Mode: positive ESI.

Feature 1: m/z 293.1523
60.081 (67)[C3H10N+] 76.022 (31) 85.065 (176)[C5H9O+] 95.085 (75)[C7H11+ (loss of C5H14N2O4S)] 100.076 (275)[C5H10NO+ (loss of C7H15NO3S)] 118.032 (68)[C4H8NOS+ (loss of C8H17NO3)] 122.027 (601)[C3H8NO2S+ (loss of C9H17NO2)] 123.081 (64)[C8H11O+ (loss of C4H14N2O3S)] 126.022 (66)[C2H8NO3S+ (loss of C10H17NO)] 130.050 (71)[C5H8NO3+ (loss of C7H17NOS)] 133.101 (25) 141.090 (32) 146.027 (93)[C5H8NO2S+ (loss of C7H17NO2)] 151.075 (81)[C9H11O2+ (loss of C3H14N2O2S)] 162.041 (63) 164.037 (1000)[C5H10NO3S+ (loss of C7H15NO)] 167.107 (26) 177.139 (611)[C11H17N2+ (loss of CH8O4S)] 197.081 (53) 215.092 (28) 248.094 (55)[C10H18NO4S+ (loss of C2H7N)] 293.149 (29)
ID: Tentative composition C12H25N2O4S+. Likely class: Carboxylic acids and derivatives. Retention time: 1.9 min.

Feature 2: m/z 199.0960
72.081 (183) 74.097 (247) 91.054 (161)[C7H7+ (loss of C3H8O4)] 93.070 (653)[C7H9+ (loss of C3H6O4)] 95.049 (136)[C6H7O+ (loss of C4H8O3)] 107.086 (369)[C8H11+ (loss of C2H4O4)] 116.997 (241) 117.070 (231)[C9H9+ (loss of CH6O4)] 121.065 (264)[C8H9O+ (loss of C2H6O3)] 121.076 (245) 121.101 (154)[C9H13+ (loss of CH2O4)] 135.007 (312) 135.080 (1000)[C9H11O+ (loss of CH2O2 + H2O)] 135.091 (172) 152.081 (249) 152.107 (183) 153.092 (429)[C9H13O2+ (loss of CH2O2)] 163.075 (476)[C10H11O2+ (loss of 2 H2O)] 163.087 (359) 171.088 (321) 181.085 (189)[C10H13O3+ (loss of H2O)] 181.099 (278)
ID: C10H15O4+; most likely C10H14O4 as [M+H]+. No structure assigned. Retention time: 1.9 min.

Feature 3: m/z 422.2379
61.040 (46) 69.070 (44)[C5H9+] 95.085 (50)[C7H11+] 105.070 (60)[C8H9+] 107.085 (49)[C8H11+] 119.085 (204)[C9H11+] 133.101 (321)[C10H13+] 135.081 (30) 135.117 (73)[C10H15+] 141.018 (37) 147.117 (75)[C11H15+] 151.112 (51)[C10H15O+] 175.113 (102)[C12H15O+] 175.148 (1000)[C13H19+] 176.152 (64) 185.081 (76)[C9H13O4+] 186.084 (29) 193.122 (302)[C12H17O2+] 193.158 (73)[C13H21O+] 211.133 (119)[C12H19O3+] 211.169 (35) 229.143 (42)[C12H21O4+ (loss of C7H15NO5)]
ID: C19H36NO9+; most likely C19H32O9 as [M+NH4]+. No structure assigned. Retention time: 1.9 min.

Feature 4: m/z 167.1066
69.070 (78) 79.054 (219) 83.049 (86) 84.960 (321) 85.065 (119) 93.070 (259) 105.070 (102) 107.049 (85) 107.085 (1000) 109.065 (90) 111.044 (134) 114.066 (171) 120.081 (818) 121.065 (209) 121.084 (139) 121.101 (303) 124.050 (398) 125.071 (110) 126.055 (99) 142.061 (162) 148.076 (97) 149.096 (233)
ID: Neutral losses: H2O to 149.096, CH2O2 to 121.101, C2H6O to 121.065, C2H4O2 to 107.085. Small ions: 149.096 C10H13O+, 125.071 C6H9N2O+, 124.050 C5H6N3O+, 121.101 C9H13+, 121.065 C8H9O+, 120.081 C8H10N+, 114.066 C4H8N3O+, 111.044 C6H7O2+, 109.065 C7H9O+, 107.085 C8H11+, 107.049 C7H7O+, 105.070 C8H9+, 93.070 C7H9+, 85.065 C5H9O+, 83.049 C5H7O+, 79.054 C6H7+, 69.070 C5H9+. Possible markers: 120.081 (phenylalanine immonium). No confident formula. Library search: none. Retention time: 1.9 min.

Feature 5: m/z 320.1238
85.028 (82)[C4H5O2+] 86.097 (132)[C5H12N+] 97.065 (77)[C6H9O+] 102.055 (84)[C4H8NO2+] 120.081 (1000)[C8H10N+] 121.065 (107)[C8H9O+ (loss of C7H9N3O4)] 135.080 (62)[C9H11O+ (loss of C6H7N3O4)] 155.045 (165)[C6H7N2O3+ (loss of C9H11NO2)] 159.092 (78)[C10H11N2+ (loss of C5H7NO5)] 165.055 (86)[C9H9O3+ (loss of C6H9N3O2)] 166.086 (196)[C9H12NO2+ (loss of C6H6N2O3)] 185.095 (111)[C13H13O+ (loss of C2H5N3O4)] 188.070 (249)[C11H10NO2+ (loss of C4H8N2O3)] 189.091 (87)[C12H13O2+ (loss of C3H5N3O3)] 203.106 (130)[C13H15O2+ (loss of C2H3N3O3)] 205.099 (68) 207.102 (212)[C12H15O3+ (loss of C3H3N3O2)] 221.117 (148)[C13H17O3+ (loss of C2HN3O2)] 231.101 (141)[C14H15O3+ (loss of CH3N3O2)] 249.112 (164)[C14H17O4+ (loss of CHN3O)] 267.122 (225)[C12H17N3O4+•] 274.118 (92)[C14H16N3O3+ (loss of CH2O2)]
ID: Tentatively aspartyltryptophan, NC(CC(=O)O)C(=O)NC(Cc1c[nH]c2ccccc12)C(=O)O or a related isomer (C15H17N3O5, [M+H]+). Likely class: Carboxylic acids and derivatives. Retention time: 1.9 min.
Structure candidates for C15H17N3O5 [M+H]+, most likely first: aspartyltryptophan, NC(CC(=O)O)C(=O)NC(Cc1c[nH]c2ccccc12)C(=O)O 19% | none of these 81%

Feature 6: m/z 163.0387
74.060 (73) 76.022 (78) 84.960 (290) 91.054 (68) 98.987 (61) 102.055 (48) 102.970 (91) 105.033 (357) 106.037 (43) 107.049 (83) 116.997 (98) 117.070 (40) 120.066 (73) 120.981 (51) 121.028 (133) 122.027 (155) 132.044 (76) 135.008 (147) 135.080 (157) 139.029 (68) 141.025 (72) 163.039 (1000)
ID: Tentative composition C9H7O3+. Retention time: 1.9 min.

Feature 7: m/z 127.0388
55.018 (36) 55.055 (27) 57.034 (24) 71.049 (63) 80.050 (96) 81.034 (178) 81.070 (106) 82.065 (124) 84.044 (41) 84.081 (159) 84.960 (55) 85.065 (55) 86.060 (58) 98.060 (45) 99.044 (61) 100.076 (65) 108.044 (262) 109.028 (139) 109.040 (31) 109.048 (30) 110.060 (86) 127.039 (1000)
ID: Neutral losses: H2O to 109.028, CO to 99.044, CH2O2 to 81.034. Small ions: 109.028 C6H5O2+, 99.044 C5H7O2+, 81.034 C5H5O+, 71.049 C4H7O+, 57.034 C3H5O+, 55.055 C4H7+, 55.018 C3H3O+. No confident formula. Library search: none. Retention time: 1.9 min.

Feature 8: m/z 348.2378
60.081 (104)[C3H10N+] 61.040 (730) 81.070 (65)[C6H9+] 85.028 (246)[C4H5O2+] 86.096 (22) 107.085 (28) 109.101 (116)[C8H13+] 114.066 (58) 123.117 (1000)[C9H15+] 124.120 (45) 127.039 (161)[C6H7O3+] 131.049 (37) 133.101 (27) 144.102 (27) 145.049 (74)[C6H9O4+] 151.112 (96)[C10H15O+ (loss of C7H19NO5)] 169.122 (83)[C10H17O2+ (loss of C7H17NO4)] 173.081 (61)[C8H13O4+ (loss of C9H21NO2)] 187.133 (23) 229.016 (26) 289.036 (21) 348.238 (803)[precursor]
ID: Tentative composition C17H34NO6+. Another ion of the same compound would help confirm this. Retention time: 1.9 min.

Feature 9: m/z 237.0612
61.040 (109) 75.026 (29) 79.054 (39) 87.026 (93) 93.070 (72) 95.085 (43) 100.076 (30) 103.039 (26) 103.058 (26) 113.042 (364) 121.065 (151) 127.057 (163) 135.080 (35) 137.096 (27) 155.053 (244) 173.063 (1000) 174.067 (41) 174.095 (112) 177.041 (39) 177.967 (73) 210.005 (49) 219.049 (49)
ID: Candidate ion formulas, none certain: C9H17O3S2+ (score 0.79, explains 72%). Top candidate: [M+H]+ of C9H16O3S2. Assuming C9H17O3S2+: fragment formulas: 173.063 C8H13O2S+, 155.053 C8H11OS+, 127.057 C7H11S+, 121.065 C8H9O+, 113.042 C6H9S+, 95.085 C7H11+, 93.070 C7H9+, 87.026 C4H7S+. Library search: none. Retention time: 1.9 min.

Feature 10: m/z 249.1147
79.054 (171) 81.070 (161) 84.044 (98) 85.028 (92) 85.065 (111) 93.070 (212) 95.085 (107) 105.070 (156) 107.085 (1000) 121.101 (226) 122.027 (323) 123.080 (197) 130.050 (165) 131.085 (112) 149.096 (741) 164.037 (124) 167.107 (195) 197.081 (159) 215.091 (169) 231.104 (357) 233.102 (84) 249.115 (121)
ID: Neutral losses: H2O to 231.104. Small ions: 131.085 C10H11+, 121.101 C9H13+, 107.085 C8H11+, 105.070 C8H9+, 95.085 C7H11+, 93.070 C7H9+, 85.065 C5H9O+, 85.028 C4H5O2+, 81.070 C6H9+, 79.054 C6H7+. Candidate ion formulas, none certain: C11H21O4S+ (score 0.20, explains 73%). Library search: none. Retention time: 2.0 min.

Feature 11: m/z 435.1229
61.040 (355) 120.081 (68)[C8H10N+] 132.065 (35) 136.062 (72)[C5H6N5+ protonated adenine] 137.060 (59)[C8H9O2+] 142.047 (1000)[C4H9NNaO3+] 158.044 (614)[C5H5N5Na+] 163.075 (73)[C10H11O2+] 168.026 (158)[C5H7NNaO4+] 175.079 (114) 181.086 (122)[C10H13O3+] 184.023 (29) 188.070 (107) 189.090 (31) 195.040 (33) 199.096 (97)[C10H15O4+] 212.067 (78)[C8H10N3O4+] 223.096 (34) 290.085 (591) 303.081 (31) 316.065 (253)[C11H11N5NaO5+ (loss of C4H9NO3)] 435.124 (94)[precursor]
ID: Likely N6-Threonylcarbamoyladenosine, CC(O)C(NC(=O)Nc1ncnc2c1ncn2C1OC(CO)C(O)C1O)C(=O)O (C15H20N6O8, [M+Na]+). Likely class: Purine nucleosides. Retention time: 2.0 min.
Structure candidates for C15H20N6O8 [M+Na]+, most likely first: N6-Threonylcarbamoyladenosine, CC(O)C(NC(=O)Nc1ncnc2c1ncn2C1OC(CO)C(O)C1O)C(=O)O 74% | none of these 26%

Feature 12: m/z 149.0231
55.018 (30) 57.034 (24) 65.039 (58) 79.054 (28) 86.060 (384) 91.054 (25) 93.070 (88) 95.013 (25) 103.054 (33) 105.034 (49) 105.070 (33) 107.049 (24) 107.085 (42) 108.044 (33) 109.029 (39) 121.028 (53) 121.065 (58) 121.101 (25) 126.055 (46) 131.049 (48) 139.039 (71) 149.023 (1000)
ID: Tentative composition C8H5O3+. Retention time: 2.0 min.

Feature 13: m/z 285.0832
56.050 (192)[C3H6N+] 61.040 (226) 74.024 (215)[C2H4NO2+] 75.026 (114) 84.044 (127)[C4H6NO+] 84.081 (215)[C5H10N+] 85.028 (88)[C4H5O2+] 86.097 (185) 91.054 (203)[C7H7+ (loss of C6H7N2NaO4)] 114.066 (212) 134.096 (697)[C9H12N+ (loss of C4H2NNaO4)] 164.071 (187)[C9H10NO2+ (loss of C4H4NNaO2)] 166.053 (313)[C11H6N2+•] 174.091 (484)[C11H12NO+ (loss of C2H2NNaO3)] 197.069 (104)[C10H10N2NaO+ (loss of C3H4O3)] 197.128 (441) 203.106 (90) 207.101 (80) 220.097 (1000)[C12H14NO3+ (loss of CNNaO)] 221.099 (252) 243.134 (85) 285.084 (901)[precursor]
ID: Tentative composition C13H14N2NaO4+. Another ion of the same compound would help confirm this. Retention time: 2.0 min.

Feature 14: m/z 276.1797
57.070 (51)[C4H9+] 60.081 (158)[C3H10N+] 61.040 (54) 84.044 (71)[C4H6NO+ (loss of C9H20O4)] 84.081 (41)[C5H10N+ (loss of C8H16O5)] 85.028 (1000)[C4H5O2+ (loss of C9H21NO3)] 101.042 (44) 103.039 (26) 120.081 (352)[C8H10N+ (loss of C5H16O5)] 130.086 (34) 144.101 (46)[C7H14NO2+ (loss of C6H12O3)] 160.076 (55)[C10H10NO+ (loss of C3H16O4)] 163.075 (28) 172.097 (36) 181.086 (26) 186.091 (26) 188.071 (36) 217.107 (57)[C10H17O5+ (loss of C3H9N)] 223.096 (34) 231.113 (141) 259.108 (83) 276.180 (585)[precursor]
ID: Tentative composition C13H26NO5+. Retention time: 2.0 min.

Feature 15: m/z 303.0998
60.081 (100)[C3H10N+] 84.044 (354)[C4H6NO+] 85.028 (517)[C4H5O2+] 86.096 (260)[C5H12N+] 88.039 (143)[C3H6NO2+] 95.085 (404)[C7H11+] 123.080 (114)[C8H11O+ (loss of C4H8N2O4S)] 129.066 (121)[C5H9N2O2+ (loss of C7H10O3S)] 130.050 (250)[C5H8NO3+ (loss of C7H11NO2S)] 132.102 (212)[C6H14NO2+ (loss of C6H5NO3S)] 140.070 (98)[C7H10NO2+ (loss of C5H9NO3S)] 141.091 (130)[C8H13O2+ (loss of C4H6N2O3S)] 170.063 (99)[C8H12NOS+ (loss of C4H7NO4)] 172.043 (1000)[C7H10NO2S+ (loss of C5H9NO3)] 197.074 (348)[C9H13N2OS+ (loss of C3H6O4)] 197.128 (611)[C10H17N2O2+ (loss of C2H2O3S)] 198.058 (149)[C9H12NO2S+ (loss of C3H7NO3)] 215.085 (446)[C9H15N2O2S+ (loss of C3H4O3)] 243.135 (271)[C11H19N2O4+ (loss of COS)] 244.064 (122)[C10H14NO4S+ (loss of C2H5NO)] 257.095 (258)[C11H17N2O3S+ (loss of CH2O2)] 261.090 (325)[C10H17N2O4S+ (loss of C2H2O)]
ID: C12H19N2O5S+; most likely C12H18N2O5S as [M+H]+. No structure assigned. Likely class: Carboxylic acids and derivatives. Retention time: 2.0 min.

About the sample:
Species: Homo sapiens
Instrument: Q Exactive
Preparation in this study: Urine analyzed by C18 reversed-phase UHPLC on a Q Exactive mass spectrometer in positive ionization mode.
Clinical group: type 1 diabetes
Material: urine
Method: C18 RP-UHPLC positive mode, Q Exactive
Project: SEED Grants - - Urine
